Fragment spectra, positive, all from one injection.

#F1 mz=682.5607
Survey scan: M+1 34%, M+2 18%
264.249[33%]
264.267[100%] (C18H34N+)
264.281[67%]
502.472[33%]
502.500[33%] (C34H64NO+)
-> Likely the lipid HexCer 34:1;O2 (C40H77NO8, [M+H-H2O]+). It comes off at 86 s.

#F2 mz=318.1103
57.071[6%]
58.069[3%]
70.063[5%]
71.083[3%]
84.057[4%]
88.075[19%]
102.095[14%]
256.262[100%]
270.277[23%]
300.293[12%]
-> Small ions: 88.075 C4H10NO+, 57.071 C4H9+. Formula: undetermined. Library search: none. The spectrum may be mixed. It comes off at 87 s.

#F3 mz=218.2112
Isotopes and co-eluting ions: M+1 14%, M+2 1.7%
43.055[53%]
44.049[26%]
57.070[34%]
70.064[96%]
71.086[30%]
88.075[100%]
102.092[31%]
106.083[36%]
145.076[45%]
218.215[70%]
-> Formula candidates: C12H28NO2+ 0.84. If C12H28NO2+: fragment formulas: 102.092 C5H12NO+, 88.075 C4H10NO+, 71.086 C5H11+, 70.064 C4H8N+, 57.070 C4H9+, 44.049 C2H6N+, 43.055 C3H7+. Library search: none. It comes off at 87 s.

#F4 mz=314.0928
70.060[33%]
89.063[33%]
97.019[33%]
136.053[67%] (C3H10N3OS+)
136.062[100%] (C5H6N5+)
201.116[33%]
223.086[33%]
-> Tentatively 5'-Deoxy-5'-(methylsulfinyl)adenosine, C[S+]([O-])CC1OC(n2cnc3c(N)ncnc32)C(O)C1O or a related isomer (C11H15N5O4S, [M+H]+). A better scan would help confirm this. It comes off at 87 s.

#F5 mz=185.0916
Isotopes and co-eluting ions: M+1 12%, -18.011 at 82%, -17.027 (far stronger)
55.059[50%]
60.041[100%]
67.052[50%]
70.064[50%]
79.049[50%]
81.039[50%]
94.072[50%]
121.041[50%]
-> Ion formula C8H13N2O3+; adduct and structure open. This ion alone may not settle the call. It comes off at 88 s.

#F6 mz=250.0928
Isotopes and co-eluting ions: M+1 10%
43.017[3%]
67.023[3%]
101.061[3%]
118.010[14%]
119.030[6%]
119.043[9%]
136.062[100%] (C5H6N5+)
162.085[3%]
218.119[3%]
218.133[9%]
-> Likely formula C10H11N5O3 ([M+H]+, ion C10H12N5O3+). A better scan would help confirm this. It comes off at 88 s.
Ranked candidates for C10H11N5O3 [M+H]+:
Nc1ncnc2c1ncn2C1OC(CO)C=C1O (0.09)
Nc1ncnc2c1ncn2C1C=C(O)C(CO)O1 (in silico) (0.05)
Nc1ncnc2c1ncn2C1OC(CO)C2OC21 (0.03)
not listed (0.83)

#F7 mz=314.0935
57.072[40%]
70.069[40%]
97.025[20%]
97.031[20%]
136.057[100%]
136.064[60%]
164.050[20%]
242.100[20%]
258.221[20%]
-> Ion formula probably C11H16N5O4S+. A better scan would help confirm this. The spectrum may be mixed. It comes off at 88 s.

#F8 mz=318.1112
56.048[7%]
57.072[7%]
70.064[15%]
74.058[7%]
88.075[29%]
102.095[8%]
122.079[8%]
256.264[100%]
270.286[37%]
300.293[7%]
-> Small ions: 88.075 C4H10NO+, 70.064 C4H8N+. Formula: undetermined. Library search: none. The spectrum may be mixed. It comes off at 88 s.

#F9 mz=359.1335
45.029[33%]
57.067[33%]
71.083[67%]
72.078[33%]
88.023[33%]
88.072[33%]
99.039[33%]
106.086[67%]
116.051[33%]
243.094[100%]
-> Ion formula probably C17H19N4O5+. A better scan would help confirm this. It comes off at 88 s.

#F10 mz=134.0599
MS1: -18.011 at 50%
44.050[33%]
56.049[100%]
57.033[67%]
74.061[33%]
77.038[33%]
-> Ion formula C8H8NO+; adduct and structure open. A better scan would help confirm this. It comes off at 89 s.

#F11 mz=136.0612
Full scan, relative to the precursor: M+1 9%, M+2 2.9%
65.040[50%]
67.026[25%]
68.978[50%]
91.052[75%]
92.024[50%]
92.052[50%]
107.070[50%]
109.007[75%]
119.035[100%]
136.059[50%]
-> Losses from the precursor: NH3 to 119.035. Formula: undetermined. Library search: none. It comes off at 89 s.

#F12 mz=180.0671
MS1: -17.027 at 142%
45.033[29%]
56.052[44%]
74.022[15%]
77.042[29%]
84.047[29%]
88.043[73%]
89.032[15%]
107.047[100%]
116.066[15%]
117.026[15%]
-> Ion formula C6H14NO3S+; adduct and structure open. A better scan would help confirm this. Some main peaks are unassigned, so the spectrum may be mixed. It comes off at 89 s.

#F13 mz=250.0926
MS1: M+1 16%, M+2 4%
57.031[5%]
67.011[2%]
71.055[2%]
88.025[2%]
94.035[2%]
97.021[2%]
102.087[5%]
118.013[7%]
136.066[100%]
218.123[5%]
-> Ion formula C10H12N5O3+; adduct and structure open. A better scan would help confirm this. Some main peaks are unassigned, so the spectrum may be mixed. It comes off at 89 s.

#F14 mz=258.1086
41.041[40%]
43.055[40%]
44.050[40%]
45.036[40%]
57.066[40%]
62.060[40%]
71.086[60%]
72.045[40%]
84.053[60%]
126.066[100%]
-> Losses from the precursor: C5H8O4 to 126.066. Small ions: 72.045 C3H6NO+, 71.086 C5H11+, 62.060 C2H8NO+, 44.050 C2H6N+, 43.055 C3H7+. Formula: undetermined. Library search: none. The spectrum may be mixed. It comes off at 89 s.

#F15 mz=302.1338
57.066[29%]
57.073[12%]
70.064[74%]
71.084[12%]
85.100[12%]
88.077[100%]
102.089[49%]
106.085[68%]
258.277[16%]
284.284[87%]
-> Ion formula probably C12H20N3O6+. This spectrum alone may not be enough to confirm it. It comes off at 89 s.

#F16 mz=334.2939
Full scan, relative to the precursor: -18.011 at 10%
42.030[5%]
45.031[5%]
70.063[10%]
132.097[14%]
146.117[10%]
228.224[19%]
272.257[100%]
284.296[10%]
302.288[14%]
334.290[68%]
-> Formula candidates: C18H40NO4+ 0.38. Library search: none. It comes off at 89 s.

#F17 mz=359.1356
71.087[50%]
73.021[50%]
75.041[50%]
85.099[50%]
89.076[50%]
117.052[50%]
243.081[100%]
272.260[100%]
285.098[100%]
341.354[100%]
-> Ion formula probably C17H19N4O5+. A better scan would help confirm this. The spectrum may be mixed. It comes off at 89 s.

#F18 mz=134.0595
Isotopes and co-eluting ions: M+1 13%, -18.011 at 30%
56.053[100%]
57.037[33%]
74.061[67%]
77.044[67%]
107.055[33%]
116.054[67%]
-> Ion formula probably C8H8NO+. A better scan would help confirm this. Some main peaks are unassigned, so the spectrum may be mixed. It comes off at 90 s.

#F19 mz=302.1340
43.055[18%] (C3H7+)
44.049[11%] (C2H6N+)
57.070[34%] (C4H9+)
70.062[33%]
71.084[14%] (C5H11+)
88.076[100%] (C4H10NO+)
102.091[18%] (C5H12NO+)
106.088[81%]
138.063[14%]
284.296[91%]
-> Ion formula probably C12H20N3O6+. This spectrum alone may not be enough to confirm it. It comes off at 90 s.
Ranked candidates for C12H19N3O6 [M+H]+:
Glypromate, NCC(=O)N1CCCC1C(=O)NC(CCC(=O)O)C(=O)O (0.22)
not listed (0.78)

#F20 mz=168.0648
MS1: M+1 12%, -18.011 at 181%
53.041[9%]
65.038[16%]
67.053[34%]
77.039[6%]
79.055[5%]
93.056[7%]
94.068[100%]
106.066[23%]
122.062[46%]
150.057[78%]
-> Ion formula C8H10NO3+; adduct and structure open. A better scan would help confirm this. It comes off at 91 s.

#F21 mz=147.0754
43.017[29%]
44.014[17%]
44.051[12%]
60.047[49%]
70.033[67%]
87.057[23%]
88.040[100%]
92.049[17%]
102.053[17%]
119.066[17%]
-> Ion formula C5H11N2O3+; adduct and structure open. A better scan would help confirm this. Some main peaks are unassigned, so the spectrum may be mixed. It comes off at 91 s.

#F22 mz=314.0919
57.064[25%]
62.057[25%]
71.081[25%]
97.024[75%]
136.059[100%]
146.092[50%] (C5H12N3O2+)
164.054[50%]
178.069[25%]
258.219[50%]
-> [M+H]+ of C11H15N5O4S; best candidate, uncertain: 5'-Deoxy-5'-(methylsulfinyl)adenosine, C[S+]([O-])CC1OC(n2cnc3c(N)ncnc32)C(O)C1O. It comes off at 92 s.
Ranked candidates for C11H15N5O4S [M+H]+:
5'-Deoxy-5'-(methylsulfinyl)adenosine, C[S+]([O-])CC1OC(n2cnc3c(N)ncnc32)C(O)C1O (0.51)
Nc1ncnc2c1ncn2C1OC(COCS)C(O)C1O (0.04)
not listed (0.45)

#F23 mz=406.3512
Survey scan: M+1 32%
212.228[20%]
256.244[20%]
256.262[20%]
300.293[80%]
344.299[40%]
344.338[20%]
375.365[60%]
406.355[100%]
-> Ion formula probably C22H48NO5+. A better scan would help confirm this. It comes off at 92 s.

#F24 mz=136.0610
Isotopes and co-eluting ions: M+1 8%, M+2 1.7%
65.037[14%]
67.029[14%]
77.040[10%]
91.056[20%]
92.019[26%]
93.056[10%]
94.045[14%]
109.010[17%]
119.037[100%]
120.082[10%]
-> Ion formula probably C5H6N5+. It comes off at 92 s.

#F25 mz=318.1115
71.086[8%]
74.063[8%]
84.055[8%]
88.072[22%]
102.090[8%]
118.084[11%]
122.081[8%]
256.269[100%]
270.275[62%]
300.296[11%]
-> Small ions: 122.081 C4H12NO3+, 71.086 C5H11+. Formula: undetermined. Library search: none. The spectrum may be mixed. It comes off at 93 s.

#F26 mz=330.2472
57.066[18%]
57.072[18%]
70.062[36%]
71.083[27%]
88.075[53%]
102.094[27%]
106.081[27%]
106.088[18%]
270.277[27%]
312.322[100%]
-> Small ions: 88.075 C4H10NO+. Formula: undetermined. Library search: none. The spectrum may be mixed. It comes off at 93 s.

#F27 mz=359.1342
45.033[67%] (C2H5O+)
73.023[33%]
73.031[67%]
85.105[33%]
88.018[33%]
99.044[33%] (C5H7O2+)
117.054[67%] (C5H9O3+)
243.086[100%] (C12H11N4O2+)
265.017[67%]
285.093[67%]
-> Likely formula C17H18N4O5 ([M+H]+, ion C17H19N4O5+). A better scan would help confirm this. It comes off at 93 s.
Ranked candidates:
CC(=O)C(O)C(O)Cn1c2nc(=O)[nH]c(=O)c-2nc2cc(C)c(C)cc21 as [M+H]+ (0.12)
Cc1cc2nc3c(=O)[nH]c(=O)nc-3n(CC3OCC(O)C3O)c2cc1C as [M+H]+ (0.11)
Riboflavin, Cc1cc2nc3c(=O)[nH]c(=O)nc-3n(CC(O)C(O)C(O)CO)c2cc1C as [M+H-H2O]+ (0.04)
Cc1cc2nc3c(=O)[nH]c(=O)nc-3n(CC(O)C3COCO3)c2cc1C as [M+H]+ (0.03)
not listed (0.70)

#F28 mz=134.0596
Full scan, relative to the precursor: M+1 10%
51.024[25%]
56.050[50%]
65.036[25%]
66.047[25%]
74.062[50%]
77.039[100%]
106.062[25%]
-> Ion formula probably C8H8NO+. Possibly formed in the source. It comes off at 94 s.

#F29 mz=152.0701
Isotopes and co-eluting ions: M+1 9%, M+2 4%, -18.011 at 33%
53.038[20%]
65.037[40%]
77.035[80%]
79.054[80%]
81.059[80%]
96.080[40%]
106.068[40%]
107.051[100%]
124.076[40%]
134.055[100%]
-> Ion formula C8H10NO2+; adduct and structure open. A better scan would help confirm this. Some main peaks are unassigned, so the spectrum may be mixed. It comes off at 94 s.

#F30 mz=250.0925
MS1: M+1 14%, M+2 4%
67.016[6%]
97.026[3%]
118.015[4%]
119.028[3%]
136.061[100%] (C5H6N5+)
178.065[3%]
-> Ion formula C10H12N5O3+; adduct and structure open. It comes off at 94 s.
Ranked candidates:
Adenosine, Nc1ncnc2c1ncn2C1OC(CO)C(O)C1O as [M+H-H2O]+ (0.30)
Nc1ncnc2c1ncn2C1OC(CO)=CC1O as [M+H]+ (0.07)
5-(6-aminopurin-9-yl)-3-hydroxyoxolane-2-carbaldehyde, Nc1ncnc2c1ncn2C1CC(O)C(C=O)O1 as [M+H]+ (0.05)
not listed (0.58)

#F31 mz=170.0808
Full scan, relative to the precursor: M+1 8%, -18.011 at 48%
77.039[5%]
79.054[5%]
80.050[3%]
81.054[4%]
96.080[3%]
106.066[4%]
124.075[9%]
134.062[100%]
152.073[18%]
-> Ion formula C8H12NO3+; adduct and structure open. A better scan would help confirm this. It comes off at 94 s.

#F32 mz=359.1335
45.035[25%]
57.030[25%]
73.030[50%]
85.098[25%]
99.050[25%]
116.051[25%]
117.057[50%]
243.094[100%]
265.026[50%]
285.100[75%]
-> Ion formula probably C17H19N4O5+. A better scan would help confirm this. The spectrum may be mixed. It comes off at 94 s.

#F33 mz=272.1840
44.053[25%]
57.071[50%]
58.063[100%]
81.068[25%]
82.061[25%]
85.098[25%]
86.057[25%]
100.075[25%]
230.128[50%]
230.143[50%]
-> Ion formula probably C14H26NO4+. A better scan would help confirm this. Some main peaks are unassigned, so the spectrum may be mixed. It comes off at 95 s.

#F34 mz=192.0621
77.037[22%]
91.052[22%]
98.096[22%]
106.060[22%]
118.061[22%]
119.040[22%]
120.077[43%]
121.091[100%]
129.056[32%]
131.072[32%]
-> Formula: undetermined. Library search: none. The spectrum may be mixed. It comes off at 96 s.

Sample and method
Species: Homo sapiens
MS platform: ABI Sciex 6600 TripleTOF
Strain: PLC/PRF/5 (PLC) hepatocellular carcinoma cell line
Material: Cultured cells
Genotype: circLARP2 knockout
Run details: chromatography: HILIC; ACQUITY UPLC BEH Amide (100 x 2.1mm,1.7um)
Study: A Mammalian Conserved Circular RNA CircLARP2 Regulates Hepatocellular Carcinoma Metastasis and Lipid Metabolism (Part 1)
